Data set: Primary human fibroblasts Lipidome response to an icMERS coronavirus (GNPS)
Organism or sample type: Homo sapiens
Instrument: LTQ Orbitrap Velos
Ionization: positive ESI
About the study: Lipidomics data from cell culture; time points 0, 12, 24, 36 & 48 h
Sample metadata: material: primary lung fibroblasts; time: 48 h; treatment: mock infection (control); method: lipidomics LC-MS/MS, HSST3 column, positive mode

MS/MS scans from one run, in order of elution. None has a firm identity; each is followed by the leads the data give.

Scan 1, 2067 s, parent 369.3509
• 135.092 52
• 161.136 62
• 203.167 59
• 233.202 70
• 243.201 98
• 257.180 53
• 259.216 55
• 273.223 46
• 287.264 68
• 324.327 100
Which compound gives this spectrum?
Ion formula C27H45+; adduct and structure open. A better scan would help confirm this. Some main peaks are unassigned, so the spectrum may be mixed.

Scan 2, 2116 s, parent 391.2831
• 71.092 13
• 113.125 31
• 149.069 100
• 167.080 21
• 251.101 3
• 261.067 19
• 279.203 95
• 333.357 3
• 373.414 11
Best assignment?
Tentative composition C24H39O4+. A better scan would help confirm this. Some main peaks are unassigned, so the spectrum may be mixed.

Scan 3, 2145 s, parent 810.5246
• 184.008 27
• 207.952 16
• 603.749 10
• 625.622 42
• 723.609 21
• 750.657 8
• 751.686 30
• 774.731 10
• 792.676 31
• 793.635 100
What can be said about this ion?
Tentative composition C44H77NO10P+. Some main peaks are unassigned, so the spectrum may be mixed.

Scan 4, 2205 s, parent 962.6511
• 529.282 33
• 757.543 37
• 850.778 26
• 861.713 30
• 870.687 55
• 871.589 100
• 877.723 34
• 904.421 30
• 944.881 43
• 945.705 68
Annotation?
Tentative composition C58H94NO6P2+. Another ion of the same compound would help confirm this.

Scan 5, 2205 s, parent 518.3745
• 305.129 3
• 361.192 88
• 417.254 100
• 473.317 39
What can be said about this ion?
Losses from the precursor: C2H7N to 473.317. Ranked ion formulas (unconfirmed): C31H53NO3P+ (100% of fragment height).

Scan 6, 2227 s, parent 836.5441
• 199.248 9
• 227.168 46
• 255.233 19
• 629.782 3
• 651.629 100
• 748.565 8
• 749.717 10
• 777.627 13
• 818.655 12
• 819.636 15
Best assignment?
Ion formula C46H79NO10P+; adduct and structure open. A better scan would help confirm this. Some main peaks are unassigned, so the spectrum may be mixed.

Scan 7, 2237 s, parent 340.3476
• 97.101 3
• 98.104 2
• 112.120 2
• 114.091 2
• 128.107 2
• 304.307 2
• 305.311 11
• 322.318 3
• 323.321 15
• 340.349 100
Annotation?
Losses from the precursor: NH3 to 323.321, H2O + NH3 to 305.311. Fragments with one fitting formula: 97.101 C7H13+.

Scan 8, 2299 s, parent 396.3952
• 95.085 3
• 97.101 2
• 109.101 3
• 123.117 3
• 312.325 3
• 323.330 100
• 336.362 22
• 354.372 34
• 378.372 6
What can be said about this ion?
Ranked ion formulas (unconfirmed): C24H50N3O+ (94% of fragment height).

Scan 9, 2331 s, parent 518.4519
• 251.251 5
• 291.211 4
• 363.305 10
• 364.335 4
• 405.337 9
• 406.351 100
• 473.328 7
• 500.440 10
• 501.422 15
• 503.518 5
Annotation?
Losses from the precursor: H2O to 500.440. Ranked ion formulas (unconfirmed): C28H60N3O5+ (39% of fragment height).

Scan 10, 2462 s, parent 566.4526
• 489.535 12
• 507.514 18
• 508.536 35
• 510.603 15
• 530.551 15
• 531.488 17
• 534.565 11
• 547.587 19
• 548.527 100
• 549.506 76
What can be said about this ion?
Ion formula C30H65NO6P+; adduct and structure open. A better scan would help confirm this.

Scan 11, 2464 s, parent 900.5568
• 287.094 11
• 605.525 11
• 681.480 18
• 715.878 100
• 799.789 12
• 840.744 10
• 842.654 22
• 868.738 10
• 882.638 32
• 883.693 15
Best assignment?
Tentative composition C47H83NO13P+.

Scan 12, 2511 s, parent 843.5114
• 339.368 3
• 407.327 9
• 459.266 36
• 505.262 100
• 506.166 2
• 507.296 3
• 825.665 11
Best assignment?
Tentative composition C46H77NaO10P+. A better scan would help confirm this. Some main peaks are unassigned, so the spectrum may be mixed.

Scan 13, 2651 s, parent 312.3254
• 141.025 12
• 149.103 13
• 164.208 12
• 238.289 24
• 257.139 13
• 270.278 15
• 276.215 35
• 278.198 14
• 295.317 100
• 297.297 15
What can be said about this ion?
Tentative composition C20H42NO+. Some main peaks are unassigned, so the spectrum may be mixed.

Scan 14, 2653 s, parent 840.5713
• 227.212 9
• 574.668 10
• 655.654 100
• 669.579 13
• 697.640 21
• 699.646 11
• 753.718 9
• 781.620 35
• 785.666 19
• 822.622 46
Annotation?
Tentative composition C46H83NO10P+. Some main peaks are unassigned, so the spectrum may be mixed.

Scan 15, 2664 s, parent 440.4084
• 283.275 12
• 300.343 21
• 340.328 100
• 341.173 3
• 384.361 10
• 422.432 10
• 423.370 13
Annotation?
Ion formula C27H54NO3+; adduct and structure open. A better scan would help confirm this. Some main peaks are unassigned, so the spectrum may be mixed.

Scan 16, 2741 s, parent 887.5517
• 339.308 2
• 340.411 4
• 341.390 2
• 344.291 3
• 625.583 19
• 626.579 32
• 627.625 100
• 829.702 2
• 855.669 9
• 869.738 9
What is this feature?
Tentative composition C47H82O13P+. What was isolated is the M+2 isotope of that ion.

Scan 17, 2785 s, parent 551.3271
• 95.085 3
• 327.077 23 "C18H16O4P+"
• 383.140 81 "C22H24O4P+ (C12H24 lost)"
• 439.203 100 "C26H32O4P+ (C8H16 lost)"
• 495.265 4 "C30H40O4P+ (C4H8 lost)"
What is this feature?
[M+H]+ of C34H47O4P; a weak lead is bis(2,4-ditert-butylphenyl) phenyl phosphate, CC(C)(C)c1ccc(OP(=O)(Oc2ccccc2)Oc2ccc(C(C)(C)C)cc2C(C)(C)C)c(C(C)(C)C)c1 or something close to it. Likely class: Organic phosphoric acids and derivatives.
Possible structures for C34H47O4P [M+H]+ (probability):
33% bis(2,4-ditert-butylphenyl) phenyl phosphate, CC(C)(C)c1ccc(OP(=O)(Oc2ccccc2)Oc2ccc(C(C)(C)C)cc2C(C)(C)C)c(C(C)(C)C)c1
67% not listed

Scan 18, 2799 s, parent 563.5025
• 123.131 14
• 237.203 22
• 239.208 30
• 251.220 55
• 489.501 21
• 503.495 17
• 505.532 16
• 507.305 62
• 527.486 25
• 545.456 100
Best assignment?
Tentative composition C36H67O4+. Some main peaks are unassigned, so the spectrum may be mixed.

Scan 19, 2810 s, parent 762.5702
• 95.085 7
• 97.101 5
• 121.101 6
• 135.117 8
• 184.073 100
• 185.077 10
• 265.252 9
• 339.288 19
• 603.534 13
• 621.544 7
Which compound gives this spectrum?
Fragments with one fitting formula: 135.117 C10H15+, 121.101 C9H13+, 97.101 C7H13+, 95.085 C7H11+.

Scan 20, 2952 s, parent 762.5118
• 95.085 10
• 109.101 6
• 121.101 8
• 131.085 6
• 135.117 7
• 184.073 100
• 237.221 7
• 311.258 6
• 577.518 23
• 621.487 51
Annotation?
Fragments with one fitting formula: 135.117 C10H15+, 131.085 C10H11+, 121.101 C9H13+, 109.101 C8H13+, 95.085 C7H11+.

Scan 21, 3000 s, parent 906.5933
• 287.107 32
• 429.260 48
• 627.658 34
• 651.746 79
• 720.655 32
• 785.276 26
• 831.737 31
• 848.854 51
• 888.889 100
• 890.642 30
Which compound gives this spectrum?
Tentative composition C47H87NO13P+. What was isolated is the M+2 isotope of that ion.

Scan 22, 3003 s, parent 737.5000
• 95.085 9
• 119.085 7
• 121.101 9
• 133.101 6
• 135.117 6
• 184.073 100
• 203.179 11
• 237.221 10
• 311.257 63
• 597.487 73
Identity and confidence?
Fragments with one fitting formula: 135.117 C10H15+, 133.101 C10H13+, 121.101 C9H13+, 119.085 C9H11+, 95.085 C7H11+.

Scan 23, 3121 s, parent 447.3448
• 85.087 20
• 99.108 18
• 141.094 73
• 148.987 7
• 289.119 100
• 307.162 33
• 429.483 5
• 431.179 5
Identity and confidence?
Tentative composition C28H47O4+. Some main peaks are unassigned, so the spectrum may be mixed.

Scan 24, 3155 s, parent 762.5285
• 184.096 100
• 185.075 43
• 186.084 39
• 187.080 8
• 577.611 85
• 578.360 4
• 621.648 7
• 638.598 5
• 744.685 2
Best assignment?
Ion formula C40H77NO10P+; adduct and structure open. A better scan would help confirm this. Some main peaks are unassigned, so the spectrum may be mixed.

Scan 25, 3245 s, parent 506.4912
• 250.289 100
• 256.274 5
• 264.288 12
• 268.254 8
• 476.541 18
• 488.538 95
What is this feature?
Ion formula C33H64NO2+; adduct and structure open. A better scan would help confirm this. Some main peaks are unassigned, so the spectrum may be mixed.

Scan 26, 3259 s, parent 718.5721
• 184.109 100 "C6H19NO3P+"
• 185.099 6
• 575.646 2
• 576.655 10
• 577.634 20
What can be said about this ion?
Tentatively the lipid PC O-32:1 (C40H80NO7P, [M+H]+).

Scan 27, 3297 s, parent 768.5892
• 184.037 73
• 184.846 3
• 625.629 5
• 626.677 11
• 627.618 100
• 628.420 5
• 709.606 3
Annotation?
Tentative composition C44H83NO7P+.

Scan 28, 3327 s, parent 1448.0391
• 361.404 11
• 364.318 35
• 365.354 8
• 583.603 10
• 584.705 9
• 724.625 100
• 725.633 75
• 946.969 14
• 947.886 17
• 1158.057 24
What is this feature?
Tentative composition C82H149N2O14P2+. Another ion of the same compound would help confirm this. Some main peaks are unassigned, so the spectrum may be mixed.

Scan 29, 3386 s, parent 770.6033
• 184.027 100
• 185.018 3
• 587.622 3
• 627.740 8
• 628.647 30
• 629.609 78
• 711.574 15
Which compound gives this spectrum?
Tentative composition C44H85NO7P+.

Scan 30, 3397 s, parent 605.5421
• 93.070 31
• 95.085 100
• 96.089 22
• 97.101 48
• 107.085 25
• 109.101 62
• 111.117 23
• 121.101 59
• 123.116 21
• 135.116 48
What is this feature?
Fragments with one fitting formula: 135.116 C10H15+, 123.116 C9H15+, 121.101 C9H13+, 111.117 C8H15+, 109.101 C8H13+, 107.085 C8H11+, 97.101 C7H13+, 95.085 C7H11+, 93.070 C7H9+.

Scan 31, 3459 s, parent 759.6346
• 184.085 100
• 185.149 4
• 294.315 12 "C20H40N+"
• 617.652 5
• 618.663 69
• 700.633 3
• 741.711 15
Annotation?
Tentatively the lipid SM 38:1;O2 (C43H87N2O6P, [M+H]+).

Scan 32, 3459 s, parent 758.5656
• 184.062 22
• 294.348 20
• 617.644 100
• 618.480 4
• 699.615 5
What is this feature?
Tentative composition C42H81NO8P+. A better scan would help confirm this. Some main peaks are unassigned, so the spectrum may be mixed.

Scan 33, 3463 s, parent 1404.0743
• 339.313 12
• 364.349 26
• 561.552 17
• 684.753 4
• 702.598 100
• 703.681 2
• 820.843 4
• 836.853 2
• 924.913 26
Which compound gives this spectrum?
Tentative composition C78H153N2O14P2+. Another ion of the same compound would help confirm this. Some main peaks are unassigned, so the spectrum may be mixed.

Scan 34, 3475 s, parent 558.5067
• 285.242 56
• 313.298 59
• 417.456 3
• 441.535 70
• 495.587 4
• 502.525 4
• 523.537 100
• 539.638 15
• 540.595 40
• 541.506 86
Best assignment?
Tentative composition C33H68NO5+.
